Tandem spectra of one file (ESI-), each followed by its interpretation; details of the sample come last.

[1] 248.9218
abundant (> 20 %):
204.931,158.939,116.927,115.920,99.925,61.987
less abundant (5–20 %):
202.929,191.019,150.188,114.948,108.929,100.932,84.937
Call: Reads as inorganic or metal-containing ion. Confidence 0.80. Retention 14.2 min. Energy setting: 30.

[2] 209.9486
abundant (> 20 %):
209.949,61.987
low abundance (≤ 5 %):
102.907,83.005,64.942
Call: Reads as inorganic or metal-containing ion. Confidence 0.65. Retention 14.2 min. Energy setting: 30.

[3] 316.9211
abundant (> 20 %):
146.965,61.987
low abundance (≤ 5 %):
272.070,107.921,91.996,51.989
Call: Reads as inorganic or metal-containing ion. Confidence 0.65. Retention 14.2 min. Energy setting: 30.

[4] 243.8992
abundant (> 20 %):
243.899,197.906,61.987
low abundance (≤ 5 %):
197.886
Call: Reads as inorganic or metal-containing ion. This scan alone may not settle the call. Confidence 0.78. Retention 14.2 min. Energy setting: 30.

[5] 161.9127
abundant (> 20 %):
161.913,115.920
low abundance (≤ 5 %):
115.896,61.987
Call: Reads as inorganic or metal-containing ion. This scan alone may not settle the call. Confidence 0.74. Retention 14.2 min. Energy setting: 30.

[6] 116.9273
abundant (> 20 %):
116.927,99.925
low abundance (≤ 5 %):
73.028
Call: Reads as inorganic or metal-containing ion. This scan alone may not settle the call. Confidence 0.77. Retention 14.2 min. Energy setting: 30.

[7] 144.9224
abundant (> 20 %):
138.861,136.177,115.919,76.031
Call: Reads as inorganic or metal-containing ion. This scan alone may not settle the call. Confidence 0.71. Retention 14.2 min. Energy setting: 30.

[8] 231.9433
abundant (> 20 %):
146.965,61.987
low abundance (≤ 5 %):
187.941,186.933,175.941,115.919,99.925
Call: Reads as inorganic or metal-containing ion. Confidence 0.80. Retention 14.2 min. Energy setting: 30.

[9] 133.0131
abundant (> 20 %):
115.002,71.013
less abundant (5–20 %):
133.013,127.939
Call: Composition C4H5O5-; not identified further. This scan alone may not settle the call. Confidence 0.94. Retention 14.2 min. Energy setting: 30.
Peaks: 71.013 C3H3O2-; 115.002 C4H3O4-; 133.013 precursor

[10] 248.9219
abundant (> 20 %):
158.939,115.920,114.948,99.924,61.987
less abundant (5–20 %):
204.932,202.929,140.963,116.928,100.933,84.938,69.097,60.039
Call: Reads as inorganic or metal-containing ion. Confidence 0.80. Retention 14.3 min. Energy setting: 30.

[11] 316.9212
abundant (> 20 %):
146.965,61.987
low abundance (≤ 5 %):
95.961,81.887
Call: Reads as inorganic or metal-containing ion. Confidence 0.65. Retention 14.3 min. Energy setting: 30.

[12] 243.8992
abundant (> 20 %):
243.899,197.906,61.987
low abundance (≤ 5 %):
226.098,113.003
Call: Reads as inorganic or metal-containing ion. Confidence 0.65. Retention 14.3 min. Energy setting: 30.

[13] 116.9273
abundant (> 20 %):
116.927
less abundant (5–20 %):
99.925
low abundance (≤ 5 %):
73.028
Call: Reads as inorganic or metal-containing ion. This scan alone may not settle the call. Confidence 0.74. Retention 14.3 min. Energy setting: 30.

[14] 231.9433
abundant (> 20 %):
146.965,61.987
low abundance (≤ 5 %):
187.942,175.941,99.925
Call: Reads as inorganic or metal-containing ion. Confidence 0.80. Retention 14.3 min. Energy setting: 30.

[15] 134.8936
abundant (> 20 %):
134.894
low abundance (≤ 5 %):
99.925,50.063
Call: Reads as inorganic or metal-containing ion. This scan alone may not settle the call. Confidence 0.74. Retention 14.3 min. Energy setting: 30.

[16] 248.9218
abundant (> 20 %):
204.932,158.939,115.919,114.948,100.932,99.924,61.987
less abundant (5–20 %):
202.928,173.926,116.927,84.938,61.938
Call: Reads as inorganic or metal-containing ion. Confidence 0.80. Retention 14.3 min. Energy setting: 30.

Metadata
Sample origin: Arabidopsis thaliana
MS platform: Thermo Q Exactive HF hybrid Orbitrap
Material: plant tissue
Method: HILIC amide, negative mode
Project: Arabidopsis Nit1 knockout metabolomics
Accession: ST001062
